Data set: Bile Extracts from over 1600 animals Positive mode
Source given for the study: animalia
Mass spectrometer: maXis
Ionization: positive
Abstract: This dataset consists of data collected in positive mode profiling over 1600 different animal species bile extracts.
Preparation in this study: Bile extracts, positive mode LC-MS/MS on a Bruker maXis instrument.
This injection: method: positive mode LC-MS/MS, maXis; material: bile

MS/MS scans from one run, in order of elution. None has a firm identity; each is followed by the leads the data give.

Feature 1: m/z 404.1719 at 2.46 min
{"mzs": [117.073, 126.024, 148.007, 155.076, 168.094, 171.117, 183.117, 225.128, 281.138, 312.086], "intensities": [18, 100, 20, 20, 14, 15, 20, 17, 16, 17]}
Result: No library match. Formula: undetermined.

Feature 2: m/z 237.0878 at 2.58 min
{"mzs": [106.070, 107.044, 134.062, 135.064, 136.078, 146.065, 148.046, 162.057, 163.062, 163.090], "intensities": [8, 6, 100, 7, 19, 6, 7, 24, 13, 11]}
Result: Tentative composition C11H13N2O4+. This scan alone may not settle the call. Some main peaks are unassigned, so the spectrum may be mixed.

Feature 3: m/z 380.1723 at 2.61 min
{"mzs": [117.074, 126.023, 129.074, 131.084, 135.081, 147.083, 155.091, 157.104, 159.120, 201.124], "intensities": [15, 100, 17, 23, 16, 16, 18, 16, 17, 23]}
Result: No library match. Formula: undetermined.

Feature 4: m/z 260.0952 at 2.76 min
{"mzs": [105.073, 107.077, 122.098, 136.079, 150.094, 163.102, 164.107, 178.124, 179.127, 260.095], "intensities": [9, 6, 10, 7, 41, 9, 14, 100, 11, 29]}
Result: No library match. Formula: undetermined. Fragments with one fitting formula: 122.098 C8H12N+.

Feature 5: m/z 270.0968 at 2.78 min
{"mzs": [107.053, 113.025, 123.083, 135.045, 139.078, 163.042, 164.073, 167.071, 192.066, 195.068], "intensities": [92, 21, 27, 84, 29, 25, 31, 100, 45, 49], "assignment": ["", "C5H5O3+", "", "C8H7O2+", "", "", "", "C9H11O3+", "C10H10NO3+ loss of C2H6O3", "C10H11O4+ loss of C2H5NO2"]}
Result: Likely formula C12H15NO6 ([M+H]+, ion C12H16NO6+). Class: Carboxylic acids and derivatives.

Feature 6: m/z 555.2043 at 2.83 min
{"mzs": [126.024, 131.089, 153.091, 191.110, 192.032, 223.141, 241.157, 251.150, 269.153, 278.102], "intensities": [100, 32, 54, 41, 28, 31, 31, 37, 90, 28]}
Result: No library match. Formula: undetermined.

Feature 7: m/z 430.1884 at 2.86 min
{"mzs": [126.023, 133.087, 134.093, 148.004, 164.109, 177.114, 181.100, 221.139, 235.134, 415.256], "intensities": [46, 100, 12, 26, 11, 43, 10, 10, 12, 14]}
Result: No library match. Formula: undetermined.

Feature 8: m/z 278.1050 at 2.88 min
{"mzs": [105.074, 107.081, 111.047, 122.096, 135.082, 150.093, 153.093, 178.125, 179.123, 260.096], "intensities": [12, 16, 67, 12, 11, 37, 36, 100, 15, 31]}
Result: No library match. Formula: undetermined. Losses from the precursor: H2O to 260.096.

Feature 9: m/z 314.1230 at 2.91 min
{"mzs": [109.032, 120.047, 132.046, 134.062, 152.069, 162.057, 174.052, 198.057, 200.071, 228.058], "intensities": [15, 100, 42, 41, 12, 29, 11, 94, 19, 11], "assignment": ["", "", "C8H6NO+", "C8H8NO+", "", "C9H8NO2+", "", "C12H8NO2+", "C12H10NO2+", ""]}
Result: Likely formula C14H19NO7 ([M+H]+, ion C14H20NO7+).
Candidates for C14H19NO7 [M+H]+, with the chance of each: COC(=O)c1ccccc1NC1OC(CO)C(O)C(O)C1O (in silico) 13% | Anthranoside B, COC1(CNc2ccccc2C(=O)O)OC(CO)C(O)C1O 7% | none of these 80%

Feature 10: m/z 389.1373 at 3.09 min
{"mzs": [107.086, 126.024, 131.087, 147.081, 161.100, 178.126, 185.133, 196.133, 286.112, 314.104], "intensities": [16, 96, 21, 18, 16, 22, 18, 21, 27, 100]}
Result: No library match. Candidate ion formulas, none certain: C16H25N2O7S+, score 0.16. Fragments with one fitting formula: 131.087 C10H11+, 107.086 C8H11+.

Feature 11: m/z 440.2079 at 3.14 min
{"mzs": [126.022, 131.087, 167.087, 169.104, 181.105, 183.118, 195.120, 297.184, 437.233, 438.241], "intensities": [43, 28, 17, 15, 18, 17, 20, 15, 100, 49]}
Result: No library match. Formula: undetermined. Fragments with one fitting formula: 131.087 C10H11+.

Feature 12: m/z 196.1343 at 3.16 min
{"mzs": [105.072, 107.076, 122.099, 137.085, 138.058, 148.078, 150.092, 152.106, 178.124, 196.133], "intensities": [32, 26, 17, 12, 27, 22, 40, 10, 100, 15], "assignment": ["", "", "", "", "", "C9H10NO+ loss of C2H8O", "C9H12NO+ loss of C2H6O", "C9H14NO+ loss of C2H4O", "C11H16NO+ loss of H2O", "precursor"]}
Result: Tentative composition C11H18NO2+.

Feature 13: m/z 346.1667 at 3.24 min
{"mzs": [119.090, 121.104, 126.024, 149.134, 159.119, 161.133, 177.129, 195.140, 223.133, 241.140], "intensities": [21, 21, 73, 45, 47, 18, 100, 46, 28, 19], "assignment": ["C6H15S+", "", "C2H8NO3S+", "C11H17+", "C9H19S+", "C12H17+", "C12H17O+", "C12H19O2+", "C13H19O3+", ""]}
Result: Tentative composition C16H28NO5S+.

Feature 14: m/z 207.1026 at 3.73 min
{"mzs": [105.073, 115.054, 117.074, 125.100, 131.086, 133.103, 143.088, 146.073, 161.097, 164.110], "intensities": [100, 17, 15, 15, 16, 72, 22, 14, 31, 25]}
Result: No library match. Formula: undetermined. Losses from the precursor: CH2O2 + H2O to 143.088, C2H2O3 to 133.103. Fragments with one fitting formula: 133.103 C10H13+.

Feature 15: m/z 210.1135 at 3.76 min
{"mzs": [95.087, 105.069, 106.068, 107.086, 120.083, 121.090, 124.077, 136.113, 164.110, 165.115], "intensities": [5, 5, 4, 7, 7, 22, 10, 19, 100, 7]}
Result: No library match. Candidate ion formulas, none certain: C8H20NO3S+, score 0.10. Losses from the precursor: CH2O2 to 164.110, C2H2O3 to 136.113. Fragments with one fitting formula: 136.113 C9H14N+, 95.087 C7H11+.
